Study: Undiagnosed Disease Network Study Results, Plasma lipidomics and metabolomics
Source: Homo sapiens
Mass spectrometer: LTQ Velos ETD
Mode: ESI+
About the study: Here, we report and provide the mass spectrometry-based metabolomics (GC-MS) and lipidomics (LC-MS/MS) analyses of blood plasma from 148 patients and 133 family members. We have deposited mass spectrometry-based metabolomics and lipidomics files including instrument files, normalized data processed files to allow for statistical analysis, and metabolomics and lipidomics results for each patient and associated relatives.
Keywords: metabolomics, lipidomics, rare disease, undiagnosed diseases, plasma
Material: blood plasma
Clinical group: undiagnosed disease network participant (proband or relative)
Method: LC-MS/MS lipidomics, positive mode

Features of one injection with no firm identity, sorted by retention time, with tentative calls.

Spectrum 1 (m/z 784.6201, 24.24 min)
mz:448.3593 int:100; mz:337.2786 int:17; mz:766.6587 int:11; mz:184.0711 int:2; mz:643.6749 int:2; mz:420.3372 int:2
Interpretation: Ion formula probably C45H87NO7P+.

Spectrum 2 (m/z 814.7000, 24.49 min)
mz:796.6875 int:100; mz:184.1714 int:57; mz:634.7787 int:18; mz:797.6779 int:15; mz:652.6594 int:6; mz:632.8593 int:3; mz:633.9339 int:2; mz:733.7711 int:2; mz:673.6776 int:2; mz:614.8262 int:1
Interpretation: Ion formula probably C48H94NO8+. The selected precursor is its M+2 isotope peak.

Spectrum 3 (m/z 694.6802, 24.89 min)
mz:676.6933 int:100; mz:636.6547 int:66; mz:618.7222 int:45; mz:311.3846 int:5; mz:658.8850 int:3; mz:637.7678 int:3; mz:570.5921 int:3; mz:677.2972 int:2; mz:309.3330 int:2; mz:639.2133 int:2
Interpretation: Reads as inorganic or metal-containing ion. (p = 0.65)

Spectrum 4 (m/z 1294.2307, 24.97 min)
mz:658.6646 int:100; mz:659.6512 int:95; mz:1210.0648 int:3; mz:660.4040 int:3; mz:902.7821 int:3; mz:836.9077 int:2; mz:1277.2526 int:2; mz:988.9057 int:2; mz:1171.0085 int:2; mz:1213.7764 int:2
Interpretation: Ion formula probably C82H162N2NaO6+. Another ion of the same compound would help confirm this. Some main peaks are unassigned, so the spectrum may be mixed.

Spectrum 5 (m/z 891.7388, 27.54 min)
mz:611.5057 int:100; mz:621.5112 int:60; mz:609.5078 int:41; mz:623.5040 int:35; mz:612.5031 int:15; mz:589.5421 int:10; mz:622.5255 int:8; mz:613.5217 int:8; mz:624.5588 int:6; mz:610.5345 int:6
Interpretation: Ion formula C56H100NaO6+; adduct and structure open. This scan alone may not settle the call.

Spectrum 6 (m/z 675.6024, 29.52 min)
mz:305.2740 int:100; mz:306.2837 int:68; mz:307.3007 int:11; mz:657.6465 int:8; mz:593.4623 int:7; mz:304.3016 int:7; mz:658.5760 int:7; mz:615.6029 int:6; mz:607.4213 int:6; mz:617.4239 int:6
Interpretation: Ion formula probably C42H79N2O4+.

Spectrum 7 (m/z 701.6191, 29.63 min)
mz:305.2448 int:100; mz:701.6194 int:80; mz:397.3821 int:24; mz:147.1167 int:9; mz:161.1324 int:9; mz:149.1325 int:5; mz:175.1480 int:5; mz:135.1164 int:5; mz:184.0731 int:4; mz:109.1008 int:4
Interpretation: Fragments with one fitting formula: 161.1324 C12H17+, 149.1325 C11H17+, 147.1167 C11H15+. Ranked ion formulas (unconfirmed): C47H82NaO2+ (score 0.13, explains 93%).

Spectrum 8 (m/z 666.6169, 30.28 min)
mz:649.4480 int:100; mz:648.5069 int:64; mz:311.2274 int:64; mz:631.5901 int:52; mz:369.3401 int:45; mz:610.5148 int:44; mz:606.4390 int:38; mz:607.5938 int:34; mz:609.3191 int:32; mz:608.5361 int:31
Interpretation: Ion formula probably C45H80NO2+. Another ion of the same compound would help confirm this. Some main peaks are unassigned, so the spectrum may be mixed.
